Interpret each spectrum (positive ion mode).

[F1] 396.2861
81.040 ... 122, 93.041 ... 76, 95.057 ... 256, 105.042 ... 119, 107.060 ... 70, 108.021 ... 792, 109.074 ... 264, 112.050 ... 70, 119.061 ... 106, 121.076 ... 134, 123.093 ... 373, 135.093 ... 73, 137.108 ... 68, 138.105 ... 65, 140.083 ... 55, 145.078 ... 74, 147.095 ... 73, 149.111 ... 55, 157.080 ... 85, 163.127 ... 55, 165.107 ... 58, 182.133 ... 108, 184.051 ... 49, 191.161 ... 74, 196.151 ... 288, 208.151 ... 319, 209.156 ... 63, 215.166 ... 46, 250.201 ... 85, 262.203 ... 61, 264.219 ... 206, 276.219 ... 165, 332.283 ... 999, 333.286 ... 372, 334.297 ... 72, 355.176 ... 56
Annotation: By mass alone: 137.108 C8H13N2+, 112.050 C4H6N3O+, 107.060 C6H7N2+. Elutes at 364 s.

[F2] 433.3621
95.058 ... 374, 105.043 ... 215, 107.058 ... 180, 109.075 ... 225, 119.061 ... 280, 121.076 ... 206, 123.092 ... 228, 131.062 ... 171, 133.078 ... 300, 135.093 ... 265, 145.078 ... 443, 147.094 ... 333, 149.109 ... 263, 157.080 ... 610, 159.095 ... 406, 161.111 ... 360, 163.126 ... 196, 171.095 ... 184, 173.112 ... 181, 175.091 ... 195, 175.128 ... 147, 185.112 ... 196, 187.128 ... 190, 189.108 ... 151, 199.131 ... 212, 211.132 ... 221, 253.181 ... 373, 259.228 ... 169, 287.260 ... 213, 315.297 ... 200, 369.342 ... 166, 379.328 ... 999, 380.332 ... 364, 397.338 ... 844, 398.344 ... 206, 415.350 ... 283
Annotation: Mass differences fit H2O to 415.350. By mass alone: 123.092 C7H11N2+, 119.061 C7H7N2+. Elutes at 369 s.

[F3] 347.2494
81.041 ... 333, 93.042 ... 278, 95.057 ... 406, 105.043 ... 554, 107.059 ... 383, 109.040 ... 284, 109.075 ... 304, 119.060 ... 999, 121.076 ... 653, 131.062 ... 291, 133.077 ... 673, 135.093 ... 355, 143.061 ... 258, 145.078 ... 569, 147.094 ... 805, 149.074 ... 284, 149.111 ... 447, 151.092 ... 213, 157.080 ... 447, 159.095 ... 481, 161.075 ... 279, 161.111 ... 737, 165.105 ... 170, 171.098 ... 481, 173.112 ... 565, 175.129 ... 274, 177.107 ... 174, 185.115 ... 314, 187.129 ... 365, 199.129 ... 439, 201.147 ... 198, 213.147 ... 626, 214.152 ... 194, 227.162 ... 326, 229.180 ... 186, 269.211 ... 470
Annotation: By mass alone: 119.060 C7H7N2+, 109.040 C5H5N2O+. Elutes at 393 s.

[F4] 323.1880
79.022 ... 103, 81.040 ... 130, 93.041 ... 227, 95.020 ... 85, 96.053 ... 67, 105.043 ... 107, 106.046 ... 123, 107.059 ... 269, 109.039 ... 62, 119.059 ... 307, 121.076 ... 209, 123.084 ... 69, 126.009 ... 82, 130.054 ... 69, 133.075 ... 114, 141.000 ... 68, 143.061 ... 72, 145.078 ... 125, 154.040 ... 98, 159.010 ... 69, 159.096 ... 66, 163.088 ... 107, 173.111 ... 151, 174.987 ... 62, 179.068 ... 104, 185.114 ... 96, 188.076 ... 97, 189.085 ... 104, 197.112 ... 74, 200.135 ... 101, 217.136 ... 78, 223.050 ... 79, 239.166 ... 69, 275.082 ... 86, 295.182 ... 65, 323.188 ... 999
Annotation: By mass alone: 143.061 C9H7N2+. Elutes at 407 s.

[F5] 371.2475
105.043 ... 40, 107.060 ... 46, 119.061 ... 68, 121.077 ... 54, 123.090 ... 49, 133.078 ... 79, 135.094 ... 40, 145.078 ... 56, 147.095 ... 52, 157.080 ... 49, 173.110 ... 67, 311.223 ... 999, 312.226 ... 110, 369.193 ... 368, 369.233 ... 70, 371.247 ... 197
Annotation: By mass alone: 119.061 C7H7N2+. Elutes at 409 s.

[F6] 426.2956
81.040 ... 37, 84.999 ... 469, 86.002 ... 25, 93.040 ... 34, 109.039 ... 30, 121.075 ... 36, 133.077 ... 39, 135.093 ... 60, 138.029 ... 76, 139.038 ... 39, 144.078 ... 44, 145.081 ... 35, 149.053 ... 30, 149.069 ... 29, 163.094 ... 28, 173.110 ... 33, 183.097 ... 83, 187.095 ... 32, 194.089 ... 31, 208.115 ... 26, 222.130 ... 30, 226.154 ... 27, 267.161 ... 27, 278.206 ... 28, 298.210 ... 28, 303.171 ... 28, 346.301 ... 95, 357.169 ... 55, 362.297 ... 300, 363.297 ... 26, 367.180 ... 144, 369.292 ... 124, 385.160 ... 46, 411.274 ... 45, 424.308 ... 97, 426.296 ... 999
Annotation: By mass alone: 109.039 C5H5N2O+. Elutes at 409 s.

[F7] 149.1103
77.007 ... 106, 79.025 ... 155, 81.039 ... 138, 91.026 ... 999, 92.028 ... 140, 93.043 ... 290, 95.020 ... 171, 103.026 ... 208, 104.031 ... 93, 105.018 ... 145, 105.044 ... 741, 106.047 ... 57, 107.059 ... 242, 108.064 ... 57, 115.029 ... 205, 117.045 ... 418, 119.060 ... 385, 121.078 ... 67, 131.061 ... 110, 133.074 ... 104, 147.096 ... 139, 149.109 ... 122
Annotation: Unassigned. Elutes at 412 s.

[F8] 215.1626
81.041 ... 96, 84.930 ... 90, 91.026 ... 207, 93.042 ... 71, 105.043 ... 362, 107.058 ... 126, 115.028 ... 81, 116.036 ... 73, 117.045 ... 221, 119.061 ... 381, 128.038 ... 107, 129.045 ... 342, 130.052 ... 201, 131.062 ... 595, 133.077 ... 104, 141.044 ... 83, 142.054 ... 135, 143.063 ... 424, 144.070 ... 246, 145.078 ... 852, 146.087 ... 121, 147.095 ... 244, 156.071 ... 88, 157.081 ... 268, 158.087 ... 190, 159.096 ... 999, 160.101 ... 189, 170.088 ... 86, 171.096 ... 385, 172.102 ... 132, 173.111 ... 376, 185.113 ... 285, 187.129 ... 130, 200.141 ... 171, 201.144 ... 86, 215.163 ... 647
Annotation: Not annotated. Elutes at 412 s.

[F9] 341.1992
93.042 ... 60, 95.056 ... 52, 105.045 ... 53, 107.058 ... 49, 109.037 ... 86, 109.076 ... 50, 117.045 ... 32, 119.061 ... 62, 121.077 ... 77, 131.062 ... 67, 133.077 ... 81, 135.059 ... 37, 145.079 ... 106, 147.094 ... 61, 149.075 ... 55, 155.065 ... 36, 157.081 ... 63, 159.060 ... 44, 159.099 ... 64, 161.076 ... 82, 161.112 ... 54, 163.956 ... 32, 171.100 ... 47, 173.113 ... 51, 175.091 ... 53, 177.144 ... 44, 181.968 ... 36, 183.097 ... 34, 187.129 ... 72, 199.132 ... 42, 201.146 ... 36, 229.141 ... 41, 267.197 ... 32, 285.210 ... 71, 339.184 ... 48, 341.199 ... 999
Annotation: By mass alone: 119.061 C7H7N2+, 117.045 C7H5N2+, 109.076 C6H9N2+, 105.045 C6H5N2+. Elutes at 427 s.

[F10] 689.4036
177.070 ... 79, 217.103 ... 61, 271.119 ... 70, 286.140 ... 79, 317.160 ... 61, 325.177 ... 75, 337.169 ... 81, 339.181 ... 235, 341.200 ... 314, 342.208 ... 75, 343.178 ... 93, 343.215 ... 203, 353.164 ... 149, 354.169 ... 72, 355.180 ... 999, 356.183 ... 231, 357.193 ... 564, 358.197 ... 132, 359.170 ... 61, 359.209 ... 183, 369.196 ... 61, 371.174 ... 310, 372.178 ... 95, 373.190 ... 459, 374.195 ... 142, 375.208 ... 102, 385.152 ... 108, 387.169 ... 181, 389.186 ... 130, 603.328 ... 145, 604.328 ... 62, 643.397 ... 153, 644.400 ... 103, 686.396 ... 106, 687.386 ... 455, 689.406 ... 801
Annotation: Mass differences fit CH2O2 to 643.397. Elutes at 443 s.

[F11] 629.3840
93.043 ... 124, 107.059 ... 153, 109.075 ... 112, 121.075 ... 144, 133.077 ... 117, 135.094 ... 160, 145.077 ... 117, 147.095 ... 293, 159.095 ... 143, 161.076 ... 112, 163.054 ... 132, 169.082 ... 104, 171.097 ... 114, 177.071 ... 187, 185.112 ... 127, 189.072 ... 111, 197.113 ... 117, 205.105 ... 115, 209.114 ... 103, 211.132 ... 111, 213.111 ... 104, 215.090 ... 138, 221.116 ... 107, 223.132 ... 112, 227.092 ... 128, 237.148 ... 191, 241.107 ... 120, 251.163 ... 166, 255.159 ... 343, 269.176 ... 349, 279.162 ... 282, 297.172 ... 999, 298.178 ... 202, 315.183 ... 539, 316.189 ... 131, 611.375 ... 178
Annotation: No annotation. Elutes at 446 s.

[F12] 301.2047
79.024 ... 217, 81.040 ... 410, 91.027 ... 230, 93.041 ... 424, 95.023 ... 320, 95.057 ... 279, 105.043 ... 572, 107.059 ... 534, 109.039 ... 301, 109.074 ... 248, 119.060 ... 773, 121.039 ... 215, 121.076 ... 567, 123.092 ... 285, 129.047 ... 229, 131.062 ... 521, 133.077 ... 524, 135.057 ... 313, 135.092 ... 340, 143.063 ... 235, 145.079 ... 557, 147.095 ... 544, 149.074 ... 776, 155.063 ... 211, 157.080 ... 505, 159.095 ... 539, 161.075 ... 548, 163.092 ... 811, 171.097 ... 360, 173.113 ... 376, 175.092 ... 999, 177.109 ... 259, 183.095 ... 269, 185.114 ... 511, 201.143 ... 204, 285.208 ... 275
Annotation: By mass alone: 123.092 C7H11N2+. Elutes at 446 s.

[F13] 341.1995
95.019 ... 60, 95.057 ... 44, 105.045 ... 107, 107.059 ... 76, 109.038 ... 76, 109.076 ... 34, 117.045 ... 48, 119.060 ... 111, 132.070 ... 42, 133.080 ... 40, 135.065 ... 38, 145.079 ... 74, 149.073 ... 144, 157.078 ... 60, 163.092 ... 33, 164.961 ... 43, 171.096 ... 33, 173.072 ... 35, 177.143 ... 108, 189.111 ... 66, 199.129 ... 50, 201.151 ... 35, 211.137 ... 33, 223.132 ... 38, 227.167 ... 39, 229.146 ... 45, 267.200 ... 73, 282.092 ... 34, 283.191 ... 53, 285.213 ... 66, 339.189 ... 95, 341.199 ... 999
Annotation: By mass alone: 117.045 C7H5N2+, 109.076 C6H9N2+, 105.045 C6H5N2+. Elutes at 500 s.

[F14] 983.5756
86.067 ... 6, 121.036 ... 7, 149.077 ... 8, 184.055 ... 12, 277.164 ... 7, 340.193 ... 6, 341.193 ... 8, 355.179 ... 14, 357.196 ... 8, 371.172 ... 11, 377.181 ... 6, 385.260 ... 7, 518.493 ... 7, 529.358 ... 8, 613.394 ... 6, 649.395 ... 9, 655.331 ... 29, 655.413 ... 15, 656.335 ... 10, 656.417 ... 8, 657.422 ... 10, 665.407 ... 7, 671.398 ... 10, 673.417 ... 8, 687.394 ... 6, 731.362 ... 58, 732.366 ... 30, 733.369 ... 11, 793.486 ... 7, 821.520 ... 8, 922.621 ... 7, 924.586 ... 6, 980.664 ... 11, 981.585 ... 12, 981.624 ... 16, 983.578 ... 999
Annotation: Mass differences fit C6H10O5 to 821.520. Elutes at 520 s.

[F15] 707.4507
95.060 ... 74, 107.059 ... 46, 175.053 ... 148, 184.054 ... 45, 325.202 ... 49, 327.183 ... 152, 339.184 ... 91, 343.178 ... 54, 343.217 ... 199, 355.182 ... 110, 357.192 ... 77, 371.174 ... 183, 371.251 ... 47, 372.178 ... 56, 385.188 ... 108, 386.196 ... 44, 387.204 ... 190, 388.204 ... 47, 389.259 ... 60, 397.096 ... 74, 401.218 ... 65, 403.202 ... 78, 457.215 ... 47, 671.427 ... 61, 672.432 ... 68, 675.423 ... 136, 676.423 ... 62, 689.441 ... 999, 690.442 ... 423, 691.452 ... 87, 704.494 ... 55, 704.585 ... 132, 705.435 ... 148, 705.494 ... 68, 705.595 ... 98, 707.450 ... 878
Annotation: C41H64NaO8+; most likely C41H64O8 as [M+Na]+. No structure assigned. Elutes at 528 s.

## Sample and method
Sample origin: Sarcophyton glaucum
Instrument: maXis
Extract: dichloromethane-methanol (1:1)
Genotype: clade D
Method: C18 reverse phase, ESI positive, maXis
Material: soft coral tissue, dried
Latitude and longitude as deposited: 7.21 N, 134.38 E
Project: Sarcophyton coral samples from Palau
MassIVE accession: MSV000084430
